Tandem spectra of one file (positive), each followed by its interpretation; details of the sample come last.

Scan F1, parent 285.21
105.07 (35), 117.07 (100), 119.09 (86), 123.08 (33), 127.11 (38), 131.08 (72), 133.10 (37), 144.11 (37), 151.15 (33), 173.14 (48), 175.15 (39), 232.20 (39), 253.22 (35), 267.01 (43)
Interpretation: Best ion formula, uncertain: C16H29O4+. Retention time: 4.3 min.

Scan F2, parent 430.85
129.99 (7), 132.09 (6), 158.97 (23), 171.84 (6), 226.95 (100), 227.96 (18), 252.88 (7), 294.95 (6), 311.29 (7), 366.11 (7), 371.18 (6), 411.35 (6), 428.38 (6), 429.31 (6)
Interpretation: Likely inorganic or metal-containing ion. Estimated probability 0.80. Retention time: 10.3 min.

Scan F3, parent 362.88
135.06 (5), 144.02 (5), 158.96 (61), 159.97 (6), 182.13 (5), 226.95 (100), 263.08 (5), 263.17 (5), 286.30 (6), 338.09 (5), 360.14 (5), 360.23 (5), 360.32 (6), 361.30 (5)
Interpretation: Likely inorganic or metal-containing ion. Estimated probability 0.80. Retention time: 10.9 min.

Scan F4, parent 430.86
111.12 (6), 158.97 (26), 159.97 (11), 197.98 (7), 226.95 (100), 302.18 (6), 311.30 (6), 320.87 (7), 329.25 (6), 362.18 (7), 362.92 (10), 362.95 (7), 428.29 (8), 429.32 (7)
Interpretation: Likely inorganic or metal-containing ion. A better scan would help confirm this. Estimated probability 0.75. Retention time: 10.9 min.

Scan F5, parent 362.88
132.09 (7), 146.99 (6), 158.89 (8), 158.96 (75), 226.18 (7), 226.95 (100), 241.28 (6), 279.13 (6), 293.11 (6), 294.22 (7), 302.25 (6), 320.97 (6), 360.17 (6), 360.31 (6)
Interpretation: Likely inorganic or metal-containing ion. Estimated probability 0.80. Retention time: 10.9 min.

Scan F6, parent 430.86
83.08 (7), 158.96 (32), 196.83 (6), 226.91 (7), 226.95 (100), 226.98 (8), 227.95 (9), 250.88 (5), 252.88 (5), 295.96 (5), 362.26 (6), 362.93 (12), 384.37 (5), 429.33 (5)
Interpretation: Likely inorganic or metal-containing ion. Estimated probability 0.80. Retention time: 11.4 min.

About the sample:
Species: Cyanobacteria
MS platform: maXis
Preparation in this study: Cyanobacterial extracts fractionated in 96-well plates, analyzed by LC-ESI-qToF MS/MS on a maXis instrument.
Method: LC-ESI-qToF MS/MS, maXis
Title: Cyanobacteria
